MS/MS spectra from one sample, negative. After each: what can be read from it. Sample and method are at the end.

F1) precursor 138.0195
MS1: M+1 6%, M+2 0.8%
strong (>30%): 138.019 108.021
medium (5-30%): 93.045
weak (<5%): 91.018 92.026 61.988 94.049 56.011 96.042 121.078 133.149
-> C6H4NO3-; most likely C6H5NO3 as [M-H]-. No structure assigned. tR 4.1 min. CE 35.

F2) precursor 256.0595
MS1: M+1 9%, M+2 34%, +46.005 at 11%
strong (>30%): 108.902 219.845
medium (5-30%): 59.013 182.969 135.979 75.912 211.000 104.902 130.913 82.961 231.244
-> Reads as inorganic or metal-containing ion. Confidence 0.80. tR 4.1 min. CE 35.

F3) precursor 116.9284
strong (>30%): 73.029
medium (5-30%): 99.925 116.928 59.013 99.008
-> Unassigned. The spectrum may be mixed. tR 4.1 min. CE 35.

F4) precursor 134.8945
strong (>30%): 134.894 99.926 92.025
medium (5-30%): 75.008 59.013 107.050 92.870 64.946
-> No confident match or formula. tR 4.1 min. CE 35.

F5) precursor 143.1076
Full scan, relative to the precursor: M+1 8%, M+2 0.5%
strong (>30%): 59.014 [C2H3O2- (loss of C6H12)] 143.107 [C8H15O2- (precursor)]
-> The ion is C8H15O2-. A better scan would help confirm this. Confidence 0.98. tR 4.0 min. CE 35.
Chance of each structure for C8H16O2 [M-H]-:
Hexyl acetate, CCCCCCOC(C)=O, p=0.22
not listed, p=0.78

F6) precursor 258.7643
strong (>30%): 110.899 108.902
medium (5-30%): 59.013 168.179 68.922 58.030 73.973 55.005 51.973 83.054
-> Reads as inorganic or metal-containing ion. Confidence 0.80. The spectrum may be mixed. tR 4.1 min. CE 35.

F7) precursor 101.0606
strong (>30%): 59.013 [C2H3O2- (loss of C3H6)]
medium (5-30%): 101.060 [C5H9O2- (precursor)] 54.959 75.045 [C3H7O2- (loss of C2H2)]
-> The ion is C5H9O2-. A better scan would help confirm this. Confidence 0.98. The spectrum may be mixed. tR 4.1 min. CE 35.

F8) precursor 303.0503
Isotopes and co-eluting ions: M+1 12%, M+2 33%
strong (>30%): 135.031 [C5H3N4O-] 267.073 [C10H11N4O5- (loss of HCl)]
medium (5-30%): 94.925 109.040 [C5H5N2O-]
weak (<5%): 92.927 92.025 59.013 116.855 67.074 84.119 188.952
-> [M+Cl]- of C10H12N4O5, probably Inosine, O=c1nc[nH]c2c1ncn2C1OC(CO)C(O)C1O. Confidence 0.77. tR 4.1 min. CE 35.
Chance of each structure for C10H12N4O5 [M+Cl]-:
Inosine, O=c1nc[nH]c2c1ncn2C1OC(CO)C(O)C1O, p=0.77
not listed, p=0.23

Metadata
Source: Vibrio cholerae
Acquired on: Thermo Fusion Orbitrap
Material: bacterial cells
Method: hilic neg
Strain: N16961 background
This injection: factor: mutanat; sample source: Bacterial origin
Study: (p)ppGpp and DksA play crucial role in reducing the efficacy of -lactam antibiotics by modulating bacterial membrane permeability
